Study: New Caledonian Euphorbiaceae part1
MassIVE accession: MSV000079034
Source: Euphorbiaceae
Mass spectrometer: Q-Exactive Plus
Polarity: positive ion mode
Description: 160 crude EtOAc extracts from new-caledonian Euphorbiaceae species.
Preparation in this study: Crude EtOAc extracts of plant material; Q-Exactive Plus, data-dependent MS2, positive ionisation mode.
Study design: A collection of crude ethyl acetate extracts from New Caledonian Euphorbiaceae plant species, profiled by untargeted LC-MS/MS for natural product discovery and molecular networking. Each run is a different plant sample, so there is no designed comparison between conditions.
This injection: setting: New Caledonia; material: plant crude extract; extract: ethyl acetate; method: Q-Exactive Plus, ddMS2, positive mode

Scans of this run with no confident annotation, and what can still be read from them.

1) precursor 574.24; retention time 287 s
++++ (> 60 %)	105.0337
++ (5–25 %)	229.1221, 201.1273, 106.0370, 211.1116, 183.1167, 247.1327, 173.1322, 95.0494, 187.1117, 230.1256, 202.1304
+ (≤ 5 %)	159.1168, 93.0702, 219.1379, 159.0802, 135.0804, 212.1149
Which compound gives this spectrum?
Ion formula probably C30H37O11+. What was isolated is the M+1 isotope of that ion. Confidence 0.55.

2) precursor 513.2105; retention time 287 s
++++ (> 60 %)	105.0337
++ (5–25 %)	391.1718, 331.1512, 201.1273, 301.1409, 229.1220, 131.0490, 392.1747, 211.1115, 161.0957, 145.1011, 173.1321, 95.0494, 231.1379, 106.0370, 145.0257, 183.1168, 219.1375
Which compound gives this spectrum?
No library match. No formula scored well.

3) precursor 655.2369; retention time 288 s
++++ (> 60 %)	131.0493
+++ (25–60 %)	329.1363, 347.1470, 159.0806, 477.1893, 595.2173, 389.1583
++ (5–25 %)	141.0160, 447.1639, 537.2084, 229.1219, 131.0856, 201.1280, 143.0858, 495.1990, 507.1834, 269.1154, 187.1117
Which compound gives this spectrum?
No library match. No formula scored well. Fragments with one fitting formula: 143.0858 C11H11+, 131.0856 C10H11+.

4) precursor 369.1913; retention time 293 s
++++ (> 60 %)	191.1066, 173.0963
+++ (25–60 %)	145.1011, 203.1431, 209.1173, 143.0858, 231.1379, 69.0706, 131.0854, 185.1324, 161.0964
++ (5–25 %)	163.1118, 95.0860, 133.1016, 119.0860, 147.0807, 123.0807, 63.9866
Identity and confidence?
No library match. No formula scored well. Fragments with one fitting formula: 143.0858 C11H11+, 131.0854 C10H11+, 119.0860 C9H11+, 95.0860 C7H11+, 69.0706 C5H9+.

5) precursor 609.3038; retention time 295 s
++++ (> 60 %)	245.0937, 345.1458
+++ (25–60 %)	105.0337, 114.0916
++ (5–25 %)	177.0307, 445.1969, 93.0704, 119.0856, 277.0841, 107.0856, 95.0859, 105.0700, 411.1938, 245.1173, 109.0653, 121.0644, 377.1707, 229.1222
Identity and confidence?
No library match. No formula scored well. Fragments with one fitting formula: 119.0856 C9H11+, 107.0856 C8H11+, 105.0700 C8H9+, 95.0859 C7H11+, 93.0704 C7H9+.

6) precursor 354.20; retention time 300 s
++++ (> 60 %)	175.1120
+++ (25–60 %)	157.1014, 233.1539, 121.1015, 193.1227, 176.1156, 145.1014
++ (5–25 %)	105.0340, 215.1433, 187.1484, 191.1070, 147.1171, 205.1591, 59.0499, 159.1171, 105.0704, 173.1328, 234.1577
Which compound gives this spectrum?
Ion C19H29O6+, likely [M+H]+ of C19H28O6; structure open. What was isolated is the M+1 isotope of that ion. Confidence 0.73.

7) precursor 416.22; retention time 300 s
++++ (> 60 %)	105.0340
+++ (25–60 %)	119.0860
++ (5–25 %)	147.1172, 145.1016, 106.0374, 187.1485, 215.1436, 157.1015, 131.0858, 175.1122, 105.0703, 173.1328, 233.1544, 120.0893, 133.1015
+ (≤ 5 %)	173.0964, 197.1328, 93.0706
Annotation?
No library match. No formula scored well. Fragments with one fitting formula: 173.1328 C13H17+, 157.1015 C12H13+, 131.0858 C10H11+, 119.0860 C9H11+, 105.0703 C8H9+.

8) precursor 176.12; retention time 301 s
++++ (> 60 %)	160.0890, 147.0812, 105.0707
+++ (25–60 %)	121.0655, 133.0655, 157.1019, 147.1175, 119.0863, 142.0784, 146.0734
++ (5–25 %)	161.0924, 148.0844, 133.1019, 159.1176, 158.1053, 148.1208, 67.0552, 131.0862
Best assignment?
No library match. No formula scored well. Fragments with one fitting formula: 131.0862 C10H11+, 121.0655 C8H9O+, 119.0863 C9H11+, 105.0707 C8H9+, 67.0552 C5H7+.
